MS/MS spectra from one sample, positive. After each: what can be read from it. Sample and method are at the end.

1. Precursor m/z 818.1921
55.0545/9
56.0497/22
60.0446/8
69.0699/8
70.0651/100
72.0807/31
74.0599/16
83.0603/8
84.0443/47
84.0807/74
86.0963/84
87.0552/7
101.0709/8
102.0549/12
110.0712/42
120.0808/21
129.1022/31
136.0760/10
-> Small ions: 110.0712 C5H8N3+, 86.0963 C5H12N+, 84.0807 C5H10N+, 84.0443 C4H6NO+, 74.0599 C3H8NO+, 72.0807 C4H10N+, 70.0651 C4H8N+, 56.0497 C3H6N+. Retention time: 4.8 min.

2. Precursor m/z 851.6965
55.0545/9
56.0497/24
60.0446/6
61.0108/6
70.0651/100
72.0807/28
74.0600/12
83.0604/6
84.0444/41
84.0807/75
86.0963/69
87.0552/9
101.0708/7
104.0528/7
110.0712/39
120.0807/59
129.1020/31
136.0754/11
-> Small ions: 110.0712 C5H8N3+, 86.0963 C5H12N+, 84.0807 C5H10N+, 84.0444 C4H6NO+, 74.0600 C3H8NO+, 72.0807 C4H10N+, 70.0651 C4H8N+, 56.0497 C3H6N+. Retention time: 4.8 min.

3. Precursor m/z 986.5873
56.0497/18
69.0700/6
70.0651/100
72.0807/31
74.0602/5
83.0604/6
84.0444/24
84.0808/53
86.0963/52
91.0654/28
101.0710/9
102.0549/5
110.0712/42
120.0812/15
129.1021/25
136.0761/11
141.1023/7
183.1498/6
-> Small ions: 110.0712 C5H8N3+, 101.0710 C4H9N2O+, 86.0963 C5H12N+, 84.0808 C5H10N+, 84.0444 C4H6NO+, 72.0807 C4H10N+, 70.0651 C4H8N+, 56.0497 C3H6N+. Retention time: 4.8 min.

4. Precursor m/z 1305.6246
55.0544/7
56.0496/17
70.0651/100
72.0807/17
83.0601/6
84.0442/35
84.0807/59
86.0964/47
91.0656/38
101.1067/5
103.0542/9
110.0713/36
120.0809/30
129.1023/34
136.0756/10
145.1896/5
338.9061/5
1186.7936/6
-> Small ions: 110.0713 C5H8N3+, 103.0542 C8H7+, 86.0964 C5H12N+, 84.0807 C5H10N+, 84.0442 C4H6NO+, 72.0807 C4H10N+, 70.0651 C4H8N+, 56.0496 C3H6N+. Retention time: 4.8 min.

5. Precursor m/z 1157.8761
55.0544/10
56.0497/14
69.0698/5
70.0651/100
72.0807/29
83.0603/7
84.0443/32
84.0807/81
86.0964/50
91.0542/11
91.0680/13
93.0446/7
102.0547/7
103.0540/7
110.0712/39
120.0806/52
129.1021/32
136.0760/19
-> Small ions: 110.0712 C5H8N3+, 91.0542 C7H7+, 86.0964 C5H12N+, 84.0807 C5H10N+, 84.0443 C4H6NO+, 72.0807 C4H10N+, 70.0651 C4H8N+, 56.0497 C3H6N+. Retention time: 4.8 min.

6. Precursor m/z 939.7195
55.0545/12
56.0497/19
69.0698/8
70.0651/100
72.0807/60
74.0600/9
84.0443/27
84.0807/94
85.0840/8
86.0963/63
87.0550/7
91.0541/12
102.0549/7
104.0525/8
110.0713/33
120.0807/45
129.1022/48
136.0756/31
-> Small ions: 110.0713 C5H8N3+, 91.0541 C7H7+, 86.0963 C5H12N+, 84.0807 C5H10N+, 84.0443 C4H6NO+, 72.0807 C4H10N+, 70.0651 C4H8N+, 56.0497 C3H6N+. Retention time: 4.8 min.

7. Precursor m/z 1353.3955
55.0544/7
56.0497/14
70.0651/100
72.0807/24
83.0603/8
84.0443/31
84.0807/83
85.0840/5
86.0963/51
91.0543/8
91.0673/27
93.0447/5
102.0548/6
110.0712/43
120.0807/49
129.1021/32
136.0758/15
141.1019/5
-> Small ions: 110.0712 C5H8N3+, 86.0963 C5H12N+, 84.0807 C5H10N+, 84.0443 C4H6NO+, 83.0603 C4H7N2+, 72.0807 C4H10N+, 70.0651 C4H8N+, 56.0497 C3H6N+. Retention time: 4.9 min.

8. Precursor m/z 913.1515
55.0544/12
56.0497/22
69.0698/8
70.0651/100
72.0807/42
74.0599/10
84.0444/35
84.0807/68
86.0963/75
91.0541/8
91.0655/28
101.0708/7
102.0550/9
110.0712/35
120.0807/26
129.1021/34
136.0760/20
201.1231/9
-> Small ions: 110.0712 C5H8N3+, 86.0963 C5H12N+, 84.0807 C5H10N+, 84.0444 C4H6NO+, 72.0807 C4H10N+, 70.0651 C4H8N+, 56.0497 C3H6N+, 55.0544 C4H7+. Retention time: 4.9 min.

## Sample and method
Organism: Mus musculus
Acquired on: Q Exactive
Sample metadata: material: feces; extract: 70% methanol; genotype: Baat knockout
Data set: BAAT knockout mouse metabolome
Tags: Mouse, bile acid, BAAT
